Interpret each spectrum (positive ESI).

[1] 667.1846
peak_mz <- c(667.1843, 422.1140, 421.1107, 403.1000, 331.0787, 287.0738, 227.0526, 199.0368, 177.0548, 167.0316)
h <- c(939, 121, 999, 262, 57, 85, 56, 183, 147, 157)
ann <- c("C28H36NaO17+ precursor", NA, "C18H22NaO10+", "C18H20NaO9+", "C15H16NaO7+", "C10H16NaO8+", "C8H12NaO6+", "C10H8NaO3+", "C10H9O3+", "C6H8NaO4+")
Tentatively COc1cc(C=CC(=O)OC2C(O)C(CO)OC2(COC(C)=O)OC2OC(COC(C)=O)C(O)C(O)C2OC(C)=O)ccc1O or a related isomer (C28H36O17, [M+Na]+). Confidence 0.52. Elutes at 3.6 min.

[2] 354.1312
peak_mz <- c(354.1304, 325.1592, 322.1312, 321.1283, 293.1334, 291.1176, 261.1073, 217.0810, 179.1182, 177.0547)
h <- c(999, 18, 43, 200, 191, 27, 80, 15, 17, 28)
Best ion formula, uncertain: C18H21NNaO5+. Another ion of the same compound would help confirm this. Elutes at 3.6 min.

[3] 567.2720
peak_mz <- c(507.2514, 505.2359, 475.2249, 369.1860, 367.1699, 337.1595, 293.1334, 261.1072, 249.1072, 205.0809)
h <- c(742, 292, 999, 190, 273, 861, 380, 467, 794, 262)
Neutral losses: C2H4O2 to 507.2514. Elutes at 3.6 min.

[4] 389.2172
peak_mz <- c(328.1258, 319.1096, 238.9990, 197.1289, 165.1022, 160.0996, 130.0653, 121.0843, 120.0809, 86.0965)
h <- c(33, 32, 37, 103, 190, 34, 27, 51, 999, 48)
By mass alone: 165.1022 C9H13N2O+, 120.0809 C8H10N+. Elutes at 3.6 min.

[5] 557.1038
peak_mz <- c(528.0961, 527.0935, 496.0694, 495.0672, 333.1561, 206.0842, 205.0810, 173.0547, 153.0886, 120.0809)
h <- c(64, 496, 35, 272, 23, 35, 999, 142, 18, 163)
Neutral losses: CH2O to 527.0935. By mass alone: 120.0809 C8H10N+. Elutes at 3.6 min.

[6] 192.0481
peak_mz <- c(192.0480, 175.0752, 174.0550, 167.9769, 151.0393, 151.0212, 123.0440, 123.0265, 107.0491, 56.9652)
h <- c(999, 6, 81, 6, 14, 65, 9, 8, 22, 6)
By mass alone: 107.0491 C7H7O+. Elutes at 3.7 min.

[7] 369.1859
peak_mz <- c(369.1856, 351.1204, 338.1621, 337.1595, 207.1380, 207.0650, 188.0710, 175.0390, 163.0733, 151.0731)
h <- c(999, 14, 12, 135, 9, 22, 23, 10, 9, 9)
ann <- c("C13H26N6NaO5+ precursor", NA, NA, "C12H22N6NaO4+ (loss of CH4O)", NA, NA, NA, NA, NA, NA)
[M+Na]+ of C13H26N6O5; best candidate, uncertain: COCNc1nc(N(COC)COC)nc(N(COC)COC)n1. Another ion of the same compound would help confirm this. Confidence 0.64. Elutes at 3.7 min.

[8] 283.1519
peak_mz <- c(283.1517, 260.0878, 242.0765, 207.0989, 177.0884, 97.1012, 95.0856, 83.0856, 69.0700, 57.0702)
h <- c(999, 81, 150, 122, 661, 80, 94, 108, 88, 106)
ann <- c("C13H24NaO5+ precursor", NA, NA, "C10H16NaO3+ (loss of C3H8O2)", "C9H14NaO2+ (loss of C4H10O3)", "C7H13+ (loss of C6H11NaO5)", "C7H11+ (loss of C6H13NaO5)", "C6H11+", "C5H9+", "C4H9+")
Best ion formula, uncertain: C13H24NaO5+. Another ion of the same compound would help confirm this. Confidence 0.88. Elutes at 3.7 min.

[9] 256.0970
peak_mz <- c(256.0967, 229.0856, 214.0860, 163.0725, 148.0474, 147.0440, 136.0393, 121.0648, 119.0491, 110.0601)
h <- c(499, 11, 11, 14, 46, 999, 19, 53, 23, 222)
ann <- c("C15H14NO3+ precursor", NA, NA, NA, NA, "C9H7O2+ (loss of C6H7NO)", NA, "C8H9O+ (loss of C7H5NO2)", NA, "C6H8NO+ (loss of C9H6O2)")
Tentatively N-(3-hydroxyphenyl)-3-(4-hydroxyphenyl)prop-2-enamide, O=C(C=Cc1ccc(O)cc1)Nc1cccc(O)c1 or a related isomer (C15H13NO3, [M+H]+). Confidence 0.51. Elutes at 3.9 min.
Structure candidates for C15H13NO3 [M+H]+, most likely first: N,3-bis(4-hydroxyphenyl)prop-2-enamide, O=C(C=Cc1ccc(O)cc1)Nc1ccc(O)cc1 18%; N-(3-hydroxyphenyl)-3-(4-hydroxyphenyl)prop-2-enamide, O=C(C=Cc1ccc(O)cc1)Nc1cccc(O)c1 4%; other 78%

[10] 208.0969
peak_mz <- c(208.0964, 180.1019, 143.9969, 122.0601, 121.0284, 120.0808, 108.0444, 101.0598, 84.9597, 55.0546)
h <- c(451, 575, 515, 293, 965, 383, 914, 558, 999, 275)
ann <- c("C11H14NO3+ precursor", "C10H14NO2+ (loss of CO)", NA, "C7H8NO+ (loss of C4H6O2)", "C7H5O2+ (loss of C4H9NO)", "C8H10N+ (loss of C3H4O3)", "C6H6NO+ (loss of C5H8O2)", "C5H9O2+ (loss of C6H5NO)", NA, "C4H7+ (loss of C7H7NO3)")
The ion is C11H14NO3+. Confidence 0.98. Elutes at 3.9 min.
Structure candidates for C11H15NO4 [M+H-H2O]+, most likely first: 5-[2-formyl-5-(hydroxymethyl)pyrrol-1-yl]pentanoic acid, O=Cc1ccc(CO)n1CCCCC(=O)O (in silico) 13%; other 87%

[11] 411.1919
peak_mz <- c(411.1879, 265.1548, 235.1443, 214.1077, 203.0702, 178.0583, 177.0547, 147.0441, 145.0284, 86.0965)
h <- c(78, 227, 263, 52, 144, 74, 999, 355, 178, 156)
ann <- c("C23H27N2O5+ precursor", "C14H21N2O3+ (loss of C9H6O2)", "C13H19N2O2+ (loss of C10H8O3)", "C10H16NO4+ (loss of C13H11NO)", "C12H11O3+", NA, "C10H9O3+", "C9H7O2+", "C9H5O2+", "C5H12N+")
[M+H]+ of C23H26N2O5; best candidate, uncertain: COc1cc(C=CC(=O)NCCCCNC(=O)C=Cc2ccc(O)cc2)ccc1O. Confidence 0.69. Elutes at 4.0 min.
Structure candidates for C23H26N2O5 [M+H]+, most likely first: COc1cc(C=CC(=O)NCCCCNC(=O)C=Cc2ccc(O)cc2)ccc1O 69%; Coumaroyl feruloylputrescine, COc1cc(C=CC(=O)N(CCCCN)C(=O)C=Cc2ccc(O)cc2)ccc1O 4%; other 27%

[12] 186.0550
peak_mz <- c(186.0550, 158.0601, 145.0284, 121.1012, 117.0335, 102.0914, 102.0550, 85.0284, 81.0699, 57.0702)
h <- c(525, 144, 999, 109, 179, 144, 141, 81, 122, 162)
ann <- c("C11H8NO2+ precursor", "C10H8NO+ (loss of CO)", "C9H5O2+ (loss of C2H3N)", NA, "C8H5O+ (loss of C3H3NO)", NA, NA, NA, NA, NA)
Best ion formula, uncertain: C11H8NO2+. Confidence 0.70. Elutes at 4.0 min.

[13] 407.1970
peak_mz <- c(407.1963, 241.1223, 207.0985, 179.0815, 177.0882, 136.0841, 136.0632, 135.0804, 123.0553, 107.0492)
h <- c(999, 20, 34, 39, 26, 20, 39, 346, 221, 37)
ann <- c("C24H27N2O4+ precursor", "C16H17O2+ (loss of C8H10N2O2)", NA, "C9H11N2O2+", NA, NA, "C7H8N2O+•", "C9H11O+", "C6H7N2O+", "C7H7O+")
Best ion formula, uncertain: C24H27N2O4+. Confidence 0.69. Elutes at 4.0 min.
Structure candidates for C24H27N2O4 [M]+, most likely first: CC(C)(c1ccc(O)cc1)c1ccc(OCC(O)C[n+]2cccc(C(N)=O)c2)cc1 (in silico) 15%; other 85%

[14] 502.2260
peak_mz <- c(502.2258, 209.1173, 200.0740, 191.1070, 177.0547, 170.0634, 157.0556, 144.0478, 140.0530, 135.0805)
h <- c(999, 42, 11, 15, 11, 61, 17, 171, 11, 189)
Candidate ion formulas, none certain: C27H36NO6S+ (90% of fragment height). Under C27H36NO6S+: fragment formulas: 209.1173 C12H17O3+, 200.0740 C9H14NO2S+, 191.1070 C12H15O2+, 177.0547 C10H9O3+, 170.0634 C8H12NOS+, 144.0478 C6H10NOS+, 140.0530 C7H10NS+, 135.0805 C9H11O+. Elutes at 4.0 min.

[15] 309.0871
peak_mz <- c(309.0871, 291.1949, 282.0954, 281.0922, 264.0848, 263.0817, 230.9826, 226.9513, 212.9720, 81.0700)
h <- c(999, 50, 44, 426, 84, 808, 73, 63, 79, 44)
ann <- c("C17H13N2O4+ precursor", NA, NA, "C16H13N2O3+ (loss of CO)", NA, "C16H11N2O2+ (loss of CH2O2)", NA, NA, NA, NA)
Likely Flazin, O=C(O)c1cc2c([nH]c3ccccc32)c(-c2ccc(CO)o2)n1 (C17H12N2O4, [M+H]+). Confidence 0.77. Elutes at 4.0 min.
Structure candidates for C17H12N2O4 [M+H]+, most likely first: Flazin, O=C(O)c1cc2c([nH]c3ccccc32)c(-c2ccc(CO)o2)n1 77%; other 23%

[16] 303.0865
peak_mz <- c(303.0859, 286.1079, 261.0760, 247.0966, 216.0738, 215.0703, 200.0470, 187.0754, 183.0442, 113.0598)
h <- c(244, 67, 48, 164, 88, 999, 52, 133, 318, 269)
ann <- c("C16H15O6+ precursor", NA, "C14H13O5+ (loss of C2H2O)", "C14H15O4+ (loss of C2O2)", NA, "C13H11O3+ (loss of C3H4O3)", NA, "C12H11O2+ (loss of C4H4O4)", "C12H7O2+ (loss of C4H8O4)", "C6H9O2+ (loss of C10H6O4)")
Tentatively COc1cc(C=O)cc(-c2cc(C=O)cc(OC)c2O)c1O or a related isomer (C16H14O6, [M+H]+). Confidence 0.51. Elutes at 4.0 min.
Structure candidates for C16H14O6 [M+H]+, most likely first: COc1cc(C=O)cc(-c2cc(C=O)cc(OC)c2O)c1O 42%; other 58%

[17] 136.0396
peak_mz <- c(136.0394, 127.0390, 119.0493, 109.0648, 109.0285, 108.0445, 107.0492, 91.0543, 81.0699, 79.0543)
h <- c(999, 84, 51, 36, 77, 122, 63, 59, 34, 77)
The ion is C7H6NO2+. Elutes at 4.1 min.

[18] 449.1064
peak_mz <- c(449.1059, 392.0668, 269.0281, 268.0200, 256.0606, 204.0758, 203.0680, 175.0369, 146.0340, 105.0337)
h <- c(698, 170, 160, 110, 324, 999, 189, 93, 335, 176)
ann <- c("C20H26NaO6S2+ precursor", NA, "C10H14NaO3S2+ (loss of C10H12O3)", "C10H13NaO3S2+•", NA, "C10H13NaO3+•", "C10H12NaO3+", "C8H8NaO3+", "C7H7NaO2+•", "C7H5O+")
C20H26NaO6S2+; most likely C20H26O6S2 as [M+Na]+. No structure assigned. Confidence 0.70. Elutes at 4.1 min.

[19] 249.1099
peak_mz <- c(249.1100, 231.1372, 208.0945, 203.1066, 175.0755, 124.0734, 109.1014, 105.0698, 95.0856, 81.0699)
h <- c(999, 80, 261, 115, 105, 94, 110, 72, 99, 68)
ann <- c("C12H18NaO4+ precursor", NA, NA, NA, "C11H11O2+ (loss of CH7NaO2)", NA, "C8H13+ (loss of C4H5NaO4)", "C8H9+ (loss of C4H9NaO4)", "C7H11+ (loss of C5H7NaO4)", "C6H9+ (loss of C6H9NaO4)")
C12H18NaO4+; most likely C12H18O4 as [M+Na]+. No structure assigned. A better scan would help confirm this. Confidence 0.89. Elutes at 4.1 min.

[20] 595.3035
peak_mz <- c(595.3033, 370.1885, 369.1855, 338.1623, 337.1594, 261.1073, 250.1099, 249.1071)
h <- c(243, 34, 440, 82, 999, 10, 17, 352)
ann <- c("C36H44NaO6+ precursor", NA, "C26H25O2+", NA, "C25H21O+", NA, NA, NA)
Best ion formula, uncertain: C36H44NaO6+. Another ion of the same compound would help confirm this. Confidence 0.74. Elutes at 4.2 min.

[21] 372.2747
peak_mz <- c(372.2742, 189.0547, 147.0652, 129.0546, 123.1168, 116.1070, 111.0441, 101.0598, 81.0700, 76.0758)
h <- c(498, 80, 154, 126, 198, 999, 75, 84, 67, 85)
ann <- c("C20H38NO5+ precursor", NA, "C6H11O4+", "C6H9O3+", "C9H15+", "C6H14NO+", "C6H7O2+", "C5H9O2+", "C6H9+", "C3H10NO+")
C20H38NO5+; most likely C20H37NO5 as [M+H]+. No structure assigned. Class: Fatty Acyls. Confidence 0.90. Elutes at 4.2 min.
Structure candidates for C20H37NO5 [M+H]+, most likely first: CCOC(=O)CCCCC(=O)OC1CC(C)(C)N(CCOC)C(C)(C)C1 (in silico) 13%; other 87%

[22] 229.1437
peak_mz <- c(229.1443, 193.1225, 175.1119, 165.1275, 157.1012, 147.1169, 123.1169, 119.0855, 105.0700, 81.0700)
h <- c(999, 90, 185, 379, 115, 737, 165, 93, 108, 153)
ann <- c("C12H21O4+ precursor", "C12H17O2+ (loss of 2 H2O)", "C12H15O+ (loss of 3 H2O)", "C11H17O+ (loss of CH2O2 + H2O)", "C12H13+ (loss of H8O4)", "C11H15+ (loss of CH6O4)", "C9H15+ (loss of C3H6O4)", "C9H11+ (loss of C3H10O4)", "C8H9+ (loss of C4H12O4)", "C6H9+ (loss of C6H12O4)")
Probably FA 12:2;O2, C12H20O4, as [M+H]+. Confidence 0.75. Elutes at 4.2 min.

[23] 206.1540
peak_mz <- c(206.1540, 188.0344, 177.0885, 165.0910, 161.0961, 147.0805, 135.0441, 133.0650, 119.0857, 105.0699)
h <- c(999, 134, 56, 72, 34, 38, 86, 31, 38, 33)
Best ion formula, uncertain: C13H20NO+. Elutes at 4.2 min.

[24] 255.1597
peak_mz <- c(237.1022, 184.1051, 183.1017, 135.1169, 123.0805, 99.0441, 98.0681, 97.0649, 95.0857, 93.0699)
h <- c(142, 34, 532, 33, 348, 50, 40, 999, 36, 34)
ann <- c(NA, NA, "C10H15O3+ (loss of C4H8O)", NA, "C8H11O+ (loss of C6H12O3)", "C5H7O2+ (loss of C9H16O2)", NA, "C6H9O+ (loss of C8H14O3)", NA, NA)
C14H23O4+; most likely C14H22O4 as [M+H]+. No structure assigned. Confidence 0.82. Elutes at 4.3 min.

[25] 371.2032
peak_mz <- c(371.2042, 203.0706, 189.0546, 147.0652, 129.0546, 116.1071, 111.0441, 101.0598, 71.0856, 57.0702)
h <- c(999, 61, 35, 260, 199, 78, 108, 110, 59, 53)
By mass alone: 147.0652 C6H11O4+, 129.0546 C6H9O3+, 116.1071 C6H14NO+, 111.0441 C6H7O2+, 101.0598 C5H9O2+, 71.0856 C5H11+, 57.0702 C4H9+. Elutes at 4.3 min.

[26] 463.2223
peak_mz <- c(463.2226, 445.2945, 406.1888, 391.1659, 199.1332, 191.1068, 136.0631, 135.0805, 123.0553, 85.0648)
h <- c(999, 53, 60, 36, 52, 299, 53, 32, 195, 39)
ann <- c("C27H31N2O5+ precursor", NA, "C24H26N2O4+•", "C23H23N2O4+ (loss of C4H8O)", "C11H19O3+", "C12H15O2+", "C7H8N2O+•", "C9H11O+", "C6H7N2O+", "C5H9O+")
C27H31N2O5+; most likely C27H31N2O5 as [M]+. No structure assigned. Class: Benzene and substituted derivatives. Confidence 0.77. Elutes at 4.4 min.
Structure candidates for C27H31N2O5 [M]+, most likely first: CC(C)(c1ccc(OCC(O)C[n+]2cccc(C(N)=O)c2)cc1)c1ccc(OCC2CO2)cc1 (in silico) 13%; other 87%

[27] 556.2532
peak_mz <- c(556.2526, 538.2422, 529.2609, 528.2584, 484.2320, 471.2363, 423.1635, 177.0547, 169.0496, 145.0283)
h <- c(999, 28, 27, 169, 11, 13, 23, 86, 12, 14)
ann <- c("C29H35N5NaO5+ precursor", "C29H33N5NaO4+ (loss of H2O)", NA, "C28H35N5NaO4+ (loss of CO)", "C26H31N5NaO3+ (loss of C3H4O2)", "C26H32N4NaO3+ (loss of C3H3NO2)", "C20H24N4NaO5+ (loss of C9H11N)", "C10H9O3+", "C8H9O4+", "C9H5O2+")
C29H35N5NaO5+; most likely C29H35N5O5 as [M+Na]+. No structure assigned. A better scan would help confirm this. Confidence 0.93. Elutes at 4.4 min.

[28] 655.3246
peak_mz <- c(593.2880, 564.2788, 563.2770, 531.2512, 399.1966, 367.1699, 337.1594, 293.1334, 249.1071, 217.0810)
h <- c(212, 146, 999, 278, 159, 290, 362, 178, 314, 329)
Unknown. Elutes at 4.5 min.

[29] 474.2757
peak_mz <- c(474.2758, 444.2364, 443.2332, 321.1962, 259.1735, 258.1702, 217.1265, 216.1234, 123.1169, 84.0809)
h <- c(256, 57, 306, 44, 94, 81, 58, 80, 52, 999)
ann <- c("C29H36N3O3+ precursor", NA, "C28H31N2O3+ (loss of CH5N)", "C21H25N2O+ (loss of C8H11NO2)", NA, NA, NA, NA, "C9H15+", "C5H10N+")
Best ion formula, uncertain: C29H36N3O3+. Confidence 0.51. Elutes at 4.5 min.

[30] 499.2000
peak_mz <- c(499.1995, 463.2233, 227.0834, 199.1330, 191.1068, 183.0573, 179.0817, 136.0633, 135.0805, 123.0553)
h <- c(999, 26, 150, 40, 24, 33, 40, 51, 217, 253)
Neutral losses: HCl to 463.2233. By mass alone: 135.0805 C9H11O+, 123.0553 C6H7N2O+. Elutes at 4.6 min.

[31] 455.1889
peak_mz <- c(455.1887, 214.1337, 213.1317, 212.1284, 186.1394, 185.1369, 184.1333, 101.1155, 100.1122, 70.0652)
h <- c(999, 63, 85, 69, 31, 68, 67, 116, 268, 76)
By mass alone: 100.1122 C6H14N+, 70.0652 C4H8N+. Elutes at 4.6 min.

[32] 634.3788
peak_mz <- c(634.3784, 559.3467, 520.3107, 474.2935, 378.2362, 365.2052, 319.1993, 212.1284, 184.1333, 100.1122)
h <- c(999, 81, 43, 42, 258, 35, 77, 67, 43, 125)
ann <- c("C30H53N5NaO8+ precursor", "C28H48N4NaO6+ (loss of C2H5NO2)", "C24H43N5NaO6+ (loss of C6H10O2)", NA, NA, "C17H30N2NaO5+", "C16H28N2NaO3+", "C11H18NO3+", "C10H18NO2+", "C6H14N+")
C30H53N5NaO8+; most likely C30H53N5O8 as [M+Na]+. No structure assigned. Confidence 0.83. Elutes at 4.6 min.

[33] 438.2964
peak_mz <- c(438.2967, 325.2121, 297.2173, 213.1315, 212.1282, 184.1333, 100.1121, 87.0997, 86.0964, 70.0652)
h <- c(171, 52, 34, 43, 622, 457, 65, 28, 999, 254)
ann <- c("C23H40N3O5+ precursor", "C17H29N2O4+ (loss of C6H11NO)", NA, NA, "C11H18NO3+", "C10H18NO2+", "C6H14N+", NA, "C5H12N+", "C4H8N+")
C23H40N3O5+; most likely C23H39N3O5 as [M+H]+. No structure assigned. Class: Peptidomimetics. Confidence 0.82. Elutes at 4.6 min.

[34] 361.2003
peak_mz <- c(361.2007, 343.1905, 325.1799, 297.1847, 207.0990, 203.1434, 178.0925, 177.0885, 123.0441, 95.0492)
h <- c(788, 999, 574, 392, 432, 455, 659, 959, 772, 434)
ann <- c("C21H29O5+ precursor", "C21H27O4+ (loss of H2O)", "C21H25O3+ (loss of 2 H2O)", "C20H25O2+ (loss of CH2O2 + H2O)", NA, "C14H19O+ (loss of C7H10O4)", NA, NA, "C7H7O2+", "C6H7O+")
C21H29O5+; most likely C21H28O5 as [M+H]+. No structure assigned. Confidence 0.75. Elutes at 4.7 min.

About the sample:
Mass spectrometer: Q Exactive
Run type: blank
Method: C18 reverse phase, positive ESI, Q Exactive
Title: Chemical and Genetic Fungal Diversity
